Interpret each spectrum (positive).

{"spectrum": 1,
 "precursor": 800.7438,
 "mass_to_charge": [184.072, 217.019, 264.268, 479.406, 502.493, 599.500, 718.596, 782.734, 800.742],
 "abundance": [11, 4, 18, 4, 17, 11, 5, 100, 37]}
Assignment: Best ion formula, uncertain: C52H98NO4+. This scan alone may not settle the call. RT = 570 s

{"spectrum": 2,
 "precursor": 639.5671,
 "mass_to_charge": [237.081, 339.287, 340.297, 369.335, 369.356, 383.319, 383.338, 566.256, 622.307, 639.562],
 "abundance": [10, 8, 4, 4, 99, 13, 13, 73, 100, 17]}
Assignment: Best ion formula, uncertain: C43H75O3+. This scan alone may not settle the call. Much of the strong signal is not assigned to this ion. RT = 572 s

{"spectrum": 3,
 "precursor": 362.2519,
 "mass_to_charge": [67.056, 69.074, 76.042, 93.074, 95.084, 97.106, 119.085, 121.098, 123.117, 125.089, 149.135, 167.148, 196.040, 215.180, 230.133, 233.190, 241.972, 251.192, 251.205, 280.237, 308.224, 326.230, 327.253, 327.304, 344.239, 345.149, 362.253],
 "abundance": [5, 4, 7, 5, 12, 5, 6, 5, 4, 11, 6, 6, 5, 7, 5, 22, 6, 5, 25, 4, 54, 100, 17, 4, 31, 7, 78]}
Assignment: Best ion formula, uncertain: C18H36NO6+. This scan alone may not settle the call. RT = 574 s

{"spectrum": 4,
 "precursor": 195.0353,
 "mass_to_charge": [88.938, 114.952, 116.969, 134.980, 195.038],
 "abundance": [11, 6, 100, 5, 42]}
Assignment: Reads as inorganic or metal-containing ion. RT = 577 s

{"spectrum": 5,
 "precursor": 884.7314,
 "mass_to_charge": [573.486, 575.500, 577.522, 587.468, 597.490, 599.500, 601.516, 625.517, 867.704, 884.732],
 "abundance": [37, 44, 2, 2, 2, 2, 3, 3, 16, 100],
 "ann": ["C37H65O4+", "", "C37H69O4+", "C37H63O5+", "C39H65O4+", "", "", "C41H69O4+", "C55H95O7+ (NH3 lost)", "C55H98NO7+ (precursor)"]}
Assignment: The ion is C55H98NO7+. Class: Glycerolipids. RT = 578 s

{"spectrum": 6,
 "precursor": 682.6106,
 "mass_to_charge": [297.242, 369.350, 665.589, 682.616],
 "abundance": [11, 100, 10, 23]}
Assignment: Best ion formula, uncertain: C45H80NO3+. Another ion of the same compound would help confirm this. RT = 582 s

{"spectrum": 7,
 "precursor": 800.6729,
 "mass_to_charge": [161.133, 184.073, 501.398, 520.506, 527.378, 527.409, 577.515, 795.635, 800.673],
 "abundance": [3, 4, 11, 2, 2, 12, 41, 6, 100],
 "ann": ["C12H17+", "", "", "C32H67NNaO2+", "", "C32H56NaO4+", "C35H70NaO4+", "", "C48H91NNaO6+ (precursor)"]}
Assignment: Best ion formula, uncertain: C48H91NNaO6+. Another ion of the same compound would help confirm this. RT = 582 s

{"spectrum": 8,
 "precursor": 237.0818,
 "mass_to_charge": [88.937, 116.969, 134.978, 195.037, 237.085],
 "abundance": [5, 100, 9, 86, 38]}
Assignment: Probably not a sample metabolite as such: calcium adduct ion, CaC8H21O3S+. RT = 587 s

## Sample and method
Method: positive mode
Run type: pooled QC
Dataset: Metabolomics Workbench ST000695 - GNPS - Pilot metabolomics study of aromatase inhibitor associated arthralgias
Accession: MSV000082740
